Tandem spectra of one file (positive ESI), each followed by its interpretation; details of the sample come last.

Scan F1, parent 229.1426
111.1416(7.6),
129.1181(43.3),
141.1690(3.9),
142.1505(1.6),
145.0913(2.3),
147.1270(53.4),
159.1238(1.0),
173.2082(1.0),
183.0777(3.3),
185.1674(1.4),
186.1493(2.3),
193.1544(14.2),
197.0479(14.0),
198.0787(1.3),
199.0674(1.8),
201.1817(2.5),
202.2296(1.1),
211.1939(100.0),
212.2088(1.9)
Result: Ion formula C12H21O4+; adduct and structure open. A better scan would help confirm this. Some main peaks are unassigned, so the spectrum may be mixed. Elutes at 552 s.

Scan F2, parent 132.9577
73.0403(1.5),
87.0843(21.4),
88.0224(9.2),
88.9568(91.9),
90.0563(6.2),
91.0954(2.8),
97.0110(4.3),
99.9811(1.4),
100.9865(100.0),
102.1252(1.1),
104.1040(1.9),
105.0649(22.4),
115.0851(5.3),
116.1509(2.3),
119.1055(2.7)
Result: Reads as inorganic or metal-containing ion. A better scan would help confirm this. (p = 0.76). Elutes at 557 s.

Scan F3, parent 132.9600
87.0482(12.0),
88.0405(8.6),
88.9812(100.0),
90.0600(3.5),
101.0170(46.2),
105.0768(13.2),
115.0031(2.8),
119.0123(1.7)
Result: Reads as inorganic or metal-containing ion. A better scan would help confirm this. (p = 0.78). Elutes at 572 s.

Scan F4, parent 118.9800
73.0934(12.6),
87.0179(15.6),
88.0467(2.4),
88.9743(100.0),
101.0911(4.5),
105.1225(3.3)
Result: Reads as inorganic or metal-containing ion. A better scan would help confirm this. (p = 0.78). Elutes at 592 s.

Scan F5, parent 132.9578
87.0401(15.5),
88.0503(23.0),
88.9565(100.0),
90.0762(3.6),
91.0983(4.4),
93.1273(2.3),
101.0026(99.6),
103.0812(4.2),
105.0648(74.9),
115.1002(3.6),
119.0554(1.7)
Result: Reads as inorganic or metal-containing ion. A better scan would help confirm this. (p = 0.72). Elutes at 607 s.

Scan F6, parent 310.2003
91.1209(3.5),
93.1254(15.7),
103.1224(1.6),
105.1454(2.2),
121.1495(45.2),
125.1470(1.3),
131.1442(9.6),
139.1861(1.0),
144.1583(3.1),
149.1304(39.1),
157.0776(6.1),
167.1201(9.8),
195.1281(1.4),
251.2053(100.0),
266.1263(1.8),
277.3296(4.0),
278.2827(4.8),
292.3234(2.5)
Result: Ion formula C15H29NNaO4+; adduct and structure open. Another ion of the same compound would help confirm this. Some main peaks are unassigned, so the spectrum may be mixed. Elutes at 622 s.

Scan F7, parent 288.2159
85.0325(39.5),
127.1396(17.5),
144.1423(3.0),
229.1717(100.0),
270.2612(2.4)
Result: Ion formula probably C15H30NO4+. A better scan would help confirm this. Some main peaks are unassigned, so the spectrum may be mixed. Elutes at 624 s.

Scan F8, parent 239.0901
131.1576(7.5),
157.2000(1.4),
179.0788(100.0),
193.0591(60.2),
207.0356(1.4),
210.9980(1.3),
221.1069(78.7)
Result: Ion formula C12H15O5+; adduct and structure open. A better scan would help confirm this. Some main peaks are unassigned, so the spectrum may be mixed. Elutes at 628 s.

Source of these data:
Species: Homo sapiens
MS platform: LTQ Orbitrap Velos (Thermo Scientific)
Material: maternal plasma
Dataset: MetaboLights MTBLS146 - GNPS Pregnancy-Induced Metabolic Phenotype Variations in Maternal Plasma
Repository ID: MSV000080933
